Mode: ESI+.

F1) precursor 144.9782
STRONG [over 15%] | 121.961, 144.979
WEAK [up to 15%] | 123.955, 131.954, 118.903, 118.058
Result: Reads as inorganic or metal-containing ion. A better scan would help confirm this. Confidence 0.68. RT 8.9 min.

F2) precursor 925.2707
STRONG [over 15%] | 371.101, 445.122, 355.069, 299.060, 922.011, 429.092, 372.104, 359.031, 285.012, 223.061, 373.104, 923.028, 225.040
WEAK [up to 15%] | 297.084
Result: Reads as siloxane background ion. A better scan would help confirm this. Confidence 0.93. RT 9.3 min.

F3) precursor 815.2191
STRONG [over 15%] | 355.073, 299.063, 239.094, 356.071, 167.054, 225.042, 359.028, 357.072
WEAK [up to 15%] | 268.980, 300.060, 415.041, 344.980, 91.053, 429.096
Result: Reads as siloxane background ion. Confidence 0.95. RT 8.9 min.

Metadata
Organism listed for the study: Homo sapiens
Instrument: maXis
Strain: Corynebacterium tuscaniense DNF00037
Setting: aerobic
Medium: tryptic soy broth
Material: culture supernatant
Method: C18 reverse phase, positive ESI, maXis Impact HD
Extract: SPE, 100% methanol elution
Data set: HMP cultures full set
Accession: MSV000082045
